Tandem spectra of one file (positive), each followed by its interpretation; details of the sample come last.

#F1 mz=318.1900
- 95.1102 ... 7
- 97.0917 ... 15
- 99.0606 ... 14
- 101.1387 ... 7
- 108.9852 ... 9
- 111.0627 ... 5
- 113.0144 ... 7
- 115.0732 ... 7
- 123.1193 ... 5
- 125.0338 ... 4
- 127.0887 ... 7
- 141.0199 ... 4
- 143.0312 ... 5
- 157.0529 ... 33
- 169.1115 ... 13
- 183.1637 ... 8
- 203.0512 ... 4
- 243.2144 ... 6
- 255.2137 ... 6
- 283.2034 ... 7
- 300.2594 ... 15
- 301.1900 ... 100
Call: Composition C15H28NO6+; not identified further. This scan alone may not settle the call. (p = 0.97). It comes off at 7.3 min.
Fragment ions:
m/z 157.0529 C10H7NO+•

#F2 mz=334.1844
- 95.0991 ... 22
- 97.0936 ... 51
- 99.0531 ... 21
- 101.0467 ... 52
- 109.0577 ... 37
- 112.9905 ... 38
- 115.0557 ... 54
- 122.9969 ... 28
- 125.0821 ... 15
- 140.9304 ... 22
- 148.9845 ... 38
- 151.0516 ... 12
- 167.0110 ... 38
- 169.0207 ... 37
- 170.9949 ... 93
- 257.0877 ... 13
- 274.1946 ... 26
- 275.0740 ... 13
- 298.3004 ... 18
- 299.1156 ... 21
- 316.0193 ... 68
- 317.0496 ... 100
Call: Tentative composition C15H28NO7+. This scan alone may not settle the call. Much of the strong signal is not assigned to this ion. It comes off at 7.6 min.

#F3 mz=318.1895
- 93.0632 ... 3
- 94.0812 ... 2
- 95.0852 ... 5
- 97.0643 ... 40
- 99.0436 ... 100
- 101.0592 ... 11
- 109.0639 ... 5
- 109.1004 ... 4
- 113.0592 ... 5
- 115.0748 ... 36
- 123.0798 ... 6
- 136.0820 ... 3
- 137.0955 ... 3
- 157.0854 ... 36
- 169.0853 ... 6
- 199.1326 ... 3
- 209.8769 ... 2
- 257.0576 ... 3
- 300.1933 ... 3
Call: Likely formula C15H24O6 ([M+NH4]+, ion C15H28NO6+). (p = 0.88). It comes off at 7.1 min.
Fragment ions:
m/z 95.0852 C7H11+
m/z 97.0643 C6H9O+
m/z 99.0436 C5H7O2+
m/z 101.0592 C5H9O2+
m/z 109.0639 C7H9O+
m/z 113.0592 C6H9O2+
m/z 115.0748 C6H11O2+
m/z 123.0798 C8H11O+
m/z 157.0854 C8H13O3+
m/z 169.0853 C9H13O3+
Ranked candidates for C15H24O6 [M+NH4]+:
CC=COC1C(C2COC(C)(C)O2)OC2OC(C)(C)OC21, p=11%
none of these, p=89%

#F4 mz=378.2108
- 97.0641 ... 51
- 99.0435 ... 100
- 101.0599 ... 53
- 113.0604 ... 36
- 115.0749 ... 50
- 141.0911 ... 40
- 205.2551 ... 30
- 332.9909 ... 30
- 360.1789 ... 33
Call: Tentative composition C17H32NO8+. This spectrum alone may not be enough to confirm it. (p = 0.53). It comes off at 7.5 min.
Fragment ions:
m/z 97.0641 C6H9O+
m/z 99.0435 C5H7O2+
m/z 101.0599 C5H9O2+
m/z 113.0604 C6H9O2+
m/z 115.0749 C6H11O2+
m/z 141.0911 C8H13O2+
m/z 360.1789 C17H28O8+•

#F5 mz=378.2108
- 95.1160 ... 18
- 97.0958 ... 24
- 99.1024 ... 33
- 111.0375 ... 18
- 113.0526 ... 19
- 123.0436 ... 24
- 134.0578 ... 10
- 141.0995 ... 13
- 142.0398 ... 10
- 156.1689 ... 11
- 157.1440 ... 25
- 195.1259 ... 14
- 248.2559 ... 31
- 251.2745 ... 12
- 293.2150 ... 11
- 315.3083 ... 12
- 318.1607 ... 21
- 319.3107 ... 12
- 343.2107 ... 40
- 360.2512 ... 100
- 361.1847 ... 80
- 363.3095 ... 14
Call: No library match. No formula scored well. Losses from the precursor: NH3 to 361.1847. Small ions: 157.1440 C7H17N4+. It comes off at 7.9 min.

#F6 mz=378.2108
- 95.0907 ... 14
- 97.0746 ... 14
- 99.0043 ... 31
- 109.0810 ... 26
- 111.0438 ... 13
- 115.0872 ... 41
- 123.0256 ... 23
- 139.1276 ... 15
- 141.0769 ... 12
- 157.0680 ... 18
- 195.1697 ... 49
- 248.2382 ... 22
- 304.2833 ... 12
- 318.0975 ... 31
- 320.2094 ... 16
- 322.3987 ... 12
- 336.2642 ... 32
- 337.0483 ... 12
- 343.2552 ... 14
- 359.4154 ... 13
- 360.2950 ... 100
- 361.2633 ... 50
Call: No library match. No formula scored well. Small ions: 115.0872 C5H11N2O+. It comes off at 7.5 min.

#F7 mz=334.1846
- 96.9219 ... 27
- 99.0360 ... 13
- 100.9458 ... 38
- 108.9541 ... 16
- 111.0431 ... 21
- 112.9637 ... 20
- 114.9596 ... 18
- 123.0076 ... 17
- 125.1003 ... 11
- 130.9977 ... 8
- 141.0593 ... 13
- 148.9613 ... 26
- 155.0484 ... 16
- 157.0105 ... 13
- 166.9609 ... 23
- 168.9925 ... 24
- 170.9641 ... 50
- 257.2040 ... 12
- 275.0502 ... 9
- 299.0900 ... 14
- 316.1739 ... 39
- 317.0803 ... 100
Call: Tentative composition C15H28NO7+. This scan alone may not settle the call. Much of the strong signal is not assigned to this ion. It comes off at 7.4 min.

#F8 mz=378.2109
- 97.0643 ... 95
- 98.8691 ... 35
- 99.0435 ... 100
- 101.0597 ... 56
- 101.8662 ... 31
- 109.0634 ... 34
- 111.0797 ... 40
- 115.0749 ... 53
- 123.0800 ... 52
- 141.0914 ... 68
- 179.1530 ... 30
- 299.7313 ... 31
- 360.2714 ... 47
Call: Tentative composition C17H32NO8+. This scan alone may not settle the call. (p = 0.74). It comes off at 7.0 min.
Fragment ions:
m/z 97.0643 C6H9O+
m/z 99.0435 C5H7O2+
m/z 101.0597 C5H9O2+
m/z 111.0797 C7H11O+
m/z 115.0749 C6H11O2+
m/z 123.0800 C8H11O+
m/z 141.0914 C8H13O2+

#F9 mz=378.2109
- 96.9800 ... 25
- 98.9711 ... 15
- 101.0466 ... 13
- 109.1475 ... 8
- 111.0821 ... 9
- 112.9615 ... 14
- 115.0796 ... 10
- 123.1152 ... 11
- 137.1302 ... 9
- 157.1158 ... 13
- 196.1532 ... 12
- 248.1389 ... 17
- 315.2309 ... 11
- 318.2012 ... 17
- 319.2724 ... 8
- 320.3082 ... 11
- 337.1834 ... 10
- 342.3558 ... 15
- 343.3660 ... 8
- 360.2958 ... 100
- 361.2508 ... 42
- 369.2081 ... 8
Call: Tentative composition C17H32NO8+. This scan alone may not settle the call. Much of the strong signal is not assigned to this ion. It comes off at 7.1 min.

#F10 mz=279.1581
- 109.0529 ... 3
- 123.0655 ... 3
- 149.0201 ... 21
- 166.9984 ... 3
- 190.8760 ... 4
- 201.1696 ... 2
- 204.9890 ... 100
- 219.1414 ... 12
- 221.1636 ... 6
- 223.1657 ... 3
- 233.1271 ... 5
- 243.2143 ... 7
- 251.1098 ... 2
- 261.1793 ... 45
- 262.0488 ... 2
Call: Composition C16H23O4+; not identified further. This scan alone may not settle the call. Much of the strong signal is not assigned to this ion. It comes off at 8.0 min.

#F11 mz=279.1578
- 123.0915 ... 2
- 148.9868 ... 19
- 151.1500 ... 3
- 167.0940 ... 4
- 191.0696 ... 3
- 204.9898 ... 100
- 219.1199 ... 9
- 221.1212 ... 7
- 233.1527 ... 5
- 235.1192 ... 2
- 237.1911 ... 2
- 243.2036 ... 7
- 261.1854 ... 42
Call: Composition C16H23O4+; not identified further. This scan alone may not settle the call. Much of the strong signal is not assigned to this ion. It comes off at 7.8 min.

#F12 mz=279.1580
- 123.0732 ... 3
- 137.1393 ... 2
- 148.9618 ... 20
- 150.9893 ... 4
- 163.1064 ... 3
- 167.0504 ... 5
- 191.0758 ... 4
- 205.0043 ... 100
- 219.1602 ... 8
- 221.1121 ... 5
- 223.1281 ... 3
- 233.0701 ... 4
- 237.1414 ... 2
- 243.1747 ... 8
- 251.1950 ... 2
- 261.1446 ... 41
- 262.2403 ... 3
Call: Composition C16H23O4+; not identified further. This scan alone may not settle the call. Much of the strong signal is not assigned to this ion. It comes off at 7.4 min.

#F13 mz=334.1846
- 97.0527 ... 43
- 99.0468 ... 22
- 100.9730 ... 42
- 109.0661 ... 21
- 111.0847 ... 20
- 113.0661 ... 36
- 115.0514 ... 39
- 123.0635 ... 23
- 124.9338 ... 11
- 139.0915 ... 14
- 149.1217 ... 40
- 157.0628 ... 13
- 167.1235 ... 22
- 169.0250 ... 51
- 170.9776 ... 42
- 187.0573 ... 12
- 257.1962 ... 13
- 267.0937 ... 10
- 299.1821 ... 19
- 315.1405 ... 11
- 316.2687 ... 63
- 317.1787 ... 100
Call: Composition C15H28NO7+; not identified further. This scan alone may not settle the call. Much of the strong signal is not assigned to this ion. It comes off at 8.0 min.

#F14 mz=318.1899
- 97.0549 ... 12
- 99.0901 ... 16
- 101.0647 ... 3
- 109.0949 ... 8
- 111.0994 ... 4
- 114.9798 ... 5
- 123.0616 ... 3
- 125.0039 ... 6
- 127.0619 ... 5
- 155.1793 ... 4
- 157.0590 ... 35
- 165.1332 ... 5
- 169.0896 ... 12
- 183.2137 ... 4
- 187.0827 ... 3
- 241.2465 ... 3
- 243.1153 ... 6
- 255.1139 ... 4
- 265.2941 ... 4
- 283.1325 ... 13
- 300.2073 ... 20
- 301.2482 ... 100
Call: Composition C15H28NO6+; not identified further. This scan alone may not settle the call. Much of the strong signal is not assigned to this ion. It comes off at 7.9 min.

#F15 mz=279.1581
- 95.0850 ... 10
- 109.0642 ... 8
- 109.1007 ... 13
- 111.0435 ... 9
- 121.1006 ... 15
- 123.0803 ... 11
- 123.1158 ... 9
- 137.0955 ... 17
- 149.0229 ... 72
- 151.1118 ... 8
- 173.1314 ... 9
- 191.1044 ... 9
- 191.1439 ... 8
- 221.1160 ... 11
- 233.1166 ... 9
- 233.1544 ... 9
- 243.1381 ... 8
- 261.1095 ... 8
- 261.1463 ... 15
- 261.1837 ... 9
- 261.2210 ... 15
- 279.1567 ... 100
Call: Likely formula C16H22O4 ([M+H]+, ion C16H23O4+). Class: Benzene and substituted derivatives. (p = 0.90). It comes off at 8.0 min.
Fragment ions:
m/z 95.0850 C7H11+
m/z 109.0642 C7H9O+
m/z 109.1007 C8H13+
m/z 111.0435 C6H7O2+
m/z 121.1006 C9H13+
m/z 123.0803 C8H11O+
m/z 123.1158 C9H15+
m/z 137.0955 C9H13O+
m/z 149.0229 C8H5O3+
m/z 151.1118 C10H15O+
m/z 173.1314 C13H17+
m/z 191.1439 C13H19O+ loss of C3H4O3
m/z 221.1160 C13H17O3+ loss of C3H6O
m/z 233.1166 C14H17O3+ loss of C2H6O
m/z 233.1544 C15H21O2+ loss of CH2O2
m/z 243.1381 C16H19O2+ loss of 2 H2O
m/z 279.1567 C16H23O4+ (precursor)
Ranked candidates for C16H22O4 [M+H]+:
Dibutyl phthalate, CCCCOC(=O)c1ccccc1C(=O)OCCCC, p=30%
Diisobutyl phthalate, CC(C)COC(=O)c1ccccc1C(=O)OCC(C)C, p=7%
MEHP, CCCCC(CC)COC(=O)c1ccccc1C(=O)O, p=6%
Octyl hydrogen phthalate, CCCCCCCCOC(=O)c1ccccc1C(=O)O, p=5%
none of these, p=52%

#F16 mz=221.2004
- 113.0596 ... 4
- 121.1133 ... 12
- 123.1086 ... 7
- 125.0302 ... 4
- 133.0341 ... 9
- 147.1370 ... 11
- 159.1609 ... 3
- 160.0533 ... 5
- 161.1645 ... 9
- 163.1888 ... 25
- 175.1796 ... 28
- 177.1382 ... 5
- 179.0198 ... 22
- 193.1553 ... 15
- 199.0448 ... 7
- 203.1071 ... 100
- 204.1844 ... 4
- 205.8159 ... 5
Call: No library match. No formula scored well. It comes off at 8.1 min.

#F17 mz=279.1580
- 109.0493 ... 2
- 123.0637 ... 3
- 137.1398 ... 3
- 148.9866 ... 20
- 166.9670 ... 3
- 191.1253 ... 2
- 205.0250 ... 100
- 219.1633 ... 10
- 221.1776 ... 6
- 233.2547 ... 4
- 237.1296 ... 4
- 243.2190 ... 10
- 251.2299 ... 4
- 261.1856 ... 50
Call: Composition C16H23O4+; not identified further. This scan alone may not settle the call. Much of the strong signal is not assigned to this ion. It comes off at 7.6 min.

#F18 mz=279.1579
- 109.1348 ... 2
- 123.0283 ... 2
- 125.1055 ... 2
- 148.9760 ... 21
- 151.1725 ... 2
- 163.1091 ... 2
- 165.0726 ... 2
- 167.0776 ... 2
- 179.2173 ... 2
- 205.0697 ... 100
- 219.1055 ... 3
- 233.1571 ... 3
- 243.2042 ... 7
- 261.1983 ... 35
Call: Tentative composition C16H23O4+. This scan alone may not settle the call. Much of the strong signal is not assigned to this ion. It comes off at 7.1 min.

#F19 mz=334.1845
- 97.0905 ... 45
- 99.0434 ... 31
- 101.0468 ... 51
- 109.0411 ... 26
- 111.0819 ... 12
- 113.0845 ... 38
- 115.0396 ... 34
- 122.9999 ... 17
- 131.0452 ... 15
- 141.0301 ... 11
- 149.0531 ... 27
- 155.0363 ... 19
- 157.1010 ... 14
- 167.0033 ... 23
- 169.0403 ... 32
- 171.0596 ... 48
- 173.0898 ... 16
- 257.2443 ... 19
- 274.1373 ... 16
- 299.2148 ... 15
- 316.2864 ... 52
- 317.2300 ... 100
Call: Tentative composition C15H28NO7+. This scan alone may not settle the call. Much of the strong signal is not assigned to this ion. It comes off at 7.0 min.

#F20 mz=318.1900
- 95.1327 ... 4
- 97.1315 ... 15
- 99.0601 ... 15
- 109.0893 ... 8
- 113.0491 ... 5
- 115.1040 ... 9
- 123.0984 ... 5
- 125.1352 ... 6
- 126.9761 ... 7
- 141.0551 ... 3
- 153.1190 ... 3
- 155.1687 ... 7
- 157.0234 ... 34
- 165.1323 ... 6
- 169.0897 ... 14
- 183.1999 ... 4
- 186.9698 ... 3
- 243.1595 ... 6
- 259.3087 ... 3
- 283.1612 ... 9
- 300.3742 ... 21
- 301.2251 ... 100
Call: Composition C15H28NO6+; not identified further. This scan alone may not settle the call. Much of the strong signal is not assigned to this ion. It comes off at 7.6 min.

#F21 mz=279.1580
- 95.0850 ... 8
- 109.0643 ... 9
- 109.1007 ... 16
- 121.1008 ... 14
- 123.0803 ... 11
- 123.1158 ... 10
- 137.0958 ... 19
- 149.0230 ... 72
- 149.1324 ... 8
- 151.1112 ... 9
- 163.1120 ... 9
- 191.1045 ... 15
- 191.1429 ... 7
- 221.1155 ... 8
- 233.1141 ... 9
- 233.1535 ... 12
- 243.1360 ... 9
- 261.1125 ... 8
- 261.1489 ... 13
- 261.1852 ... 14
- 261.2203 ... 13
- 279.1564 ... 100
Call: Likely formula C16H22O4 ([M+H]+, ion C16H23O4+). (p = 1.00). It comes off at 7.5 min.
Fragment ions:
m/z 95.0850 C7H11+
m/z 109.0643 C7H9O+
m/z 109.1007 C8H13+
m/z 121.1008 C9H13+
m/z 123.0803 C8H11O+
m/z 123.1158 C9H15+
m/z 137.0958 C9H13O+
m/z 149.0230 C8H5O3+
m/z 149.1324 C11H17+
m/z 151.1112 C10H15O+
m/z 163.1120 C11H15O+
m/z 191.1429 C13H19O+ loss of C3H4O3
m/z 221.1155 C13H17O3+ loss of C3H6O
m/z 233.1535 C15H21O2+ loss of CH2O2
m/z 261.1489 C16H21O3+ loss of H2O
m/z 279.1564 C16H23O4+ (precursor)
Ranked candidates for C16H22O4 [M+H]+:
Dibutyl phthalate, CCCCOC(=O)c1ccccc1C(=O)OCCCC, p=16%
Octyl hydrogen phthalate, CCCCCCCCOC(=O)c1ccccc1C(=O)O, p=4%
none of these, p=80%

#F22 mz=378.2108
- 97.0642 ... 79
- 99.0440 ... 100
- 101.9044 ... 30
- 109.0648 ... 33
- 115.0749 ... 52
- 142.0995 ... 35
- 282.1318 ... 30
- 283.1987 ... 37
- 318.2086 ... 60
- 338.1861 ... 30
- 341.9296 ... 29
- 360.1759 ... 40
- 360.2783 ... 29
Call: Tentative composition C17H32NO8+. This spectrum alone may not be enough to confirm it. (p = 0.50). It comes off at 7.9 min.
Fragment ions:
m/z 97.0642 C6H9O+
m/z 99.0440 C5H7O2+
m/z 109.0648 C7H9O+
m/z 115.0749 C6H11O2+
m/z 282.1318 C14H20NO5+ loss of C3H12O3
m/z 360.1759 C17H28O8+•

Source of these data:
Mass spectrometer: LTQ Velos ETD
Study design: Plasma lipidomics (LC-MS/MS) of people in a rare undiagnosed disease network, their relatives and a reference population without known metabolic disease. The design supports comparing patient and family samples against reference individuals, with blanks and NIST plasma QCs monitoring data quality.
Run type: blank
Method: LC-MS/MS lipidomics positive mode
Data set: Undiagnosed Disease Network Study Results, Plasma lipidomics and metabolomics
